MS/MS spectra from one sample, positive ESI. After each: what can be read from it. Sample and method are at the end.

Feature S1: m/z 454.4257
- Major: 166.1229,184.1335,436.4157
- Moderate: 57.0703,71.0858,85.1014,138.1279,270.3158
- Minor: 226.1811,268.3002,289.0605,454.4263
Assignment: Tentatively 10-(octadecylamino)-10-oxodecanoic acid, CCCCCCCCCCCCCCCCCCNC(=O)CCCCCCCCC(=O)O or a related isomer (C28H55NO3, [M+H]+). Likely class: Fatty Acyls. Confidence 0.70.
Annotated peaks: m/z 57.0703 C4H9+; m/z 71.0858 C5H11+; m/z 85.1014 C6H13+; m/z 138.1279 C9H16N+; m/z 166.1229 C10H16NO+; m/z 184.1335 C10H18NO2+; m/z 270.3158 C18H40N+; m/z 436.4157 C28H54NO2+ (H2O lost); m/z 454.4263 C28H56NO3+ precursor
Possible structures for C28H55NO3 [M+H]+ (probability): 0.70 10-(octadecylamino)-10-oxodecanoic acid, CCCCCCCCCCCCCCCCCCNC(=O)CCCCCCCCC(=O)O; 0.30 something else

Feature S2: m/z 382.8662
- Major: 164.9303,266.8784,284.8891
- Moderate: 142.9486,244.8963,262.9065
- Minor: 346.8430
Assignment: Likely inorganic or metal-containing ion. Confidence 0.80.

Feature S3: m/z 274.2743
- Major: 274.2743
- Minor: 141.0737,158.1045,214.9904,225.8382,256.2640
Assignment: The ion is C16H36NO2+.

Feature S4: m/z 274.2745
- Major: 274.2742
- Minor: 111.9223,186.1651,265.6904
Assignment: The ion is C16H36NO2+. This scan alone may not settle the call.

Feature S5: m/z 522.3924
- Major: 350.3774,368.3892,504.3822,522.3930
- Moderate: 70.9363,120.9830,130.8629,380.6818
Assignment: A weak lead: LPE O-22:1, C27H56NO6P, [M+H]+. Confidence 0.88.
Annotated peaks: m/z 350.3774 C24H48N+; m/z 368.3892 C24H50NO+; m/z 504.3822 C27H55NO5P+ (H2O lost); m/z 522.3930 C27H57NO6P+ precursor

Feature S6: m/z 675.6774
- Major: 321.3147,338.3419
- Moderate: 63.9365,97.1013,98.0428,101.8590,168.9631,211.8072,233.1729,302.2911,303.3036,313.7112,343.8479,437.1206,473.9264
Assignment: Probably FA 22:1 amide, C22H43NO, as [2M+H]+. This ion alone may not settle the call. Confidence 0.87.
Annotated peaks: m/z 97.1013 C7H13+; m/z 303.3036 C22H39+; m/z 321.3147 C22H41O+; m/z 338.3419 C22H44NO+

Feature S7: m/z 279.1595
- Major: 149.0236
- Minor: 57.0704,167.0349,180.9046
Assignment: Likely formula C16H22O4 ([M+H]+, ion C16H23O4+). Likely class: Benzene and substituted derivatives. Confidence 0.77.
Annotated peaks: m/z 57.0704 C4H9+; m/z 149.0236 C8H5O3+
Possible structures for C16H22O4 [M+H]+ (probability): 0.33 Octyl hydrogen phthalate, CCCCCCCCOC(=O)c1ccccc1C(=O)O; 0.10 Dibutyl phthalate, CCCCOC(=O)c1ccccc1C(=O)OCCCC; 0.09 Diisobutyl phthalate, CC(C)COC(=O)c1ccccc1C(=O)OCC(C)C; 0.48 something else

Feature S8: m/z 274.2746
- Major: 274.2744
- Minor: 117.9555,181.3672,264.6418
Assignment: The ion is C16H36NO2+. This scan alone may not settle the call.

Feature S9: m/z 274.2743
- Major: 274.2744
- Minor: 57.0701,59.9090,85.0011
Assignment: The ion is C16H36NO2+.

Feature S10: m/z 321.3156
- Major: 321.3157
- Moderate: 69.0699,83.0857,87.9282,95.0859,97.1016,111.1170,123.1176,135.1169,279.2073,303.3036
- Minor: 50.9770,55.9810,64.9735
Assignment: The ion is C22H41O+. This scan alone may not settle the call. Confidence 0.97.
Annotated peaks: m/z 69.0699 C5H9+; m/z 83.0857 C6H11+; m/z 95.0859 C7H11+; m/z 97.1016 C7H13+; m/z 111.1170 C8H15+; m/z 123.1176 C9H15+; m/z 135.1169 C10H15+; m/z 303.3036 C22H39+ (H2O lost); m/z 321.3157 C22H41O+ precursor

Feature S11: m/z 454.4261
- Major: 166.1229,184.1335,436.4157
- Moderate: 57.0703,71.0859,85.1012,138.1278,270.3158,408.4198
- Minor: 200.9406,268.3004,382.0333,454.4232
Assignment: Tentatively 10-(octadecylamino)-10-oxodecanoic acid, CCCCCCCCCCCCCCCCCCNC(=O)CCCCCCCCC(=O)O or a related isomer (C28H55NO3, [M+H]+). Likely class: Fatty Acyls. Confidence 0.70.
Annotated peaks: m/z 57.0703 C4H9+; m/z 71.0859 C5H11+; m/z 85.1012 C6H13+; m/z 138.1278 C9H16N+; m/z 166.1229 C10H16NO+; m/z 184.1335 C10H18NO2+; m/z 270.3158 C18H40N+; m/z 408.4198 C27H54NO+ (CH2O2 lost); m/z 436.4157 C28H54NO2+ (H2O lost); m/z 454.4232 C28H56NO3+ precursor
Possible structures for C28H55NO3 [M+H]+ (probability): 0.70 10-(octadecylamino)-10-oxodecanoic acid, CCCCCCCCCCCCCCCCCCNC(=O)CCCCCCCCC(=O)O; 0.30 something else

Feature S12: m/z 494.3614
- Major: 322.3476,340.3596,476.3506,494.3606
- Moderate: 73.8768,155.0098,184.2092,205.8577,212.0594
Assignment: Probably LPE O-20:1, C25H52NO6P, as [M+H]+. Confidence 0.89.
Annotated peaks: m/z 155.0098 C3H8O5P+; m/z 322.3476 C22H44N+; m/z 476.3506 C25H51NO5P+ (H2O lost); m/z 494.3606 C25H53NO6P+ precursor

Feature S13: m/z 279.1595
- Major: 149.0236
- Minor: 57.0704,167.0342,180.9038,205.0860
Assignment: Likely formula C16H22O4 ([M+H]+, ion C16H23O4+). Likely class: Benzene and substituted derivatives. Confidence 0.81.
Annotated peaks: m/z 57.0704 C4H9+; m/z 149.0236 C8H5O3+
Possible structures for C16H22O4 [M+H]+ (probability): 0.47 Dibutyl phthalate, CCCCOC(=O)c1ccccc1C(=O)OCCCC; 0.11 Octyl hydrogen phthalate, CCCCCCCCOC(=O)c1ccccc1C(=O)O; 0.07 Diisobutyl phthalate, CC(C)COC(=O)c1ccccc1C(=O)OCC(C)C; 0.35 something else

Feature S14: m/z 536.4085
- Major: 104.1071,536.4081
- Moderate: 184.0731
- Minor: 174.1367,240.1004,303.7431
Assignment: Likely formula C28H58NO6P ([M+H]+, ion C28H59NO6P+). Likely class: Glycerophospholipids. Confidence 0.71.
Annotated peaks: m/z 104.1071 C5H14NO+; m/z 184.0731 C5H15NO4P+; m/z 240.1004 C8H19NO5P+; m/z 536.4081 C28H59NO6P+ precursor

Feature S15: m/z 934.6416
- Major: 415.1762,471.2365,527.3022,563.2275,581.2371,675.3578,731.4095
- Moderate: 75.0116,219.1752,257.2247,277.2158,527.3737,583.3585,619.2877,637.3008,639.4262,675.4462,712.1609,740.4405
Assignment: Tentatively CC(C)(C)c1cc(CCC(=O)OCC(CO)(COC(=O)CCc2cc(C(C)(C)C)c(O)c(C(C)(C)C)c2)COC(=O)CCc2cc(C(C)(C)C)c(O)c(C(C)(C)C)c2)cc(C(C)(C)C)c1O (C56H84O10, [M+NH4]+). Confidence 0.69.
Annotated peaks: m/z 219.1752 C15H23O+; m/z 277.2158 C18H29O2+; m/z 415.1762 C23H27O7+; m/z 471.2365 C27H35O7+; m/z 527.3022 C31H43O7+; m/z 527.3737 C33H51O5+; m/z 581.2371 C32H37O10+; m/z 637.3008 C36H45O10+; m/z 639.4262 C39H59O7+; m/z 675.4462 C39H63O9+; m/z 740.4405 C42H62NO10+
Possible structures for C56H84O10 [M+NH4]+ (probability): 0.69 CC(C)(C)c1cc(CCC(=O)OCC(CO)(COC(=O)CCc2cc(C(C)(C)C)c(O)c(C(C)(C)C)c2)COC(=O)CCc2cc(C(C)(C)C)c(O)c(C(C)(C)C)c2)cc(C(C)(C)C)c1O; 0.31 something else

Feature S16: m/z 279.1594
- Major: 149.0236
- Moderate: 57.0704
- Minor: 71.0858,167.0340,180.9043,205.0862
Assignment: Tentatively MEHP, CCCCC(CC)COC(=O)c1ccccc1C(=O)O (C16H22O4, [M+H]+). Likely class: Benzene and substituted derivatives. Confidence 0.66.
Annotated peaks: m/z 57.0704 C4H9+; m/z 149.0236 C8H5O3+
Possible structures for C16H22O4 [M+H]+ (probability): 0.66 MEHP, CCCCC(CC)COC(=O)c1ccccc1C(=O)O; 0.04 Octyl hydrogen phthalate, CCCCCCCCOC(=O)c1ccccc1C(=O)O; 0.30 something else

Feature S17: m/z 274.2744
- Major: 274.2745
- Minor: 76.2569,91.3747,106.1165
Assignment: Ion formula probably C16H36NO2+. This scan alone may not settle the call.

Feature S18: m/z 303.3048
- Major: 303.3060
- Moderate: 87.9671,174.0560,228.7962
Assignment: The ion is C22H39+. This ion alone may not settle the call.

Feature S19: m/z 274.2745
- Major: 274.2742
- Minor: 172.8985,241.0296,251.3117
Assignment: The ion is C16H36NO2+.

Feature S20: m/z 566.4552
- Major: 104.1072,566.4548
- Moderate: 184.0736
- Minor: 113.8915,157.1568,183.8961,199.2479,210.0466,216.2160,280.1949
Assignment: Probably LPC O-22:0, C30H64NO6P, as [M+H]+. Confidence 0.80.
Annotated peaks: m/z 104.1072 C5H14NO+; m/z 184.0736 C5H15NO4P+; m/z 566.4548 C30H65NO6P+ precursor

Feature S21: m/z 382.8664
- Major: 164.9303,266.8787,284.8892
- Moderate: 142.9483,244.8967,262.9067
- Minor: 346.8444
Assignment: Likely inorganic or metal-containing ion. Confidence 0.80.

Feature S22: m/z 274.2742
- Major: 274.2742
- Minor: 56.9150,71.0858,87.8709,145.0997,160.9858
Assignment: Ion formula probably C16H36NO2+.

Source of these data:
Sample origin: Homo sapiens
Acquired on: Thermo Q Exactive Orbitrap
Method: positive polarity, reversed-phase C18
Material: LNCaP AI cells
Extract: butanol-methanol (1:1)
Strain: LNCaP AI
Sample: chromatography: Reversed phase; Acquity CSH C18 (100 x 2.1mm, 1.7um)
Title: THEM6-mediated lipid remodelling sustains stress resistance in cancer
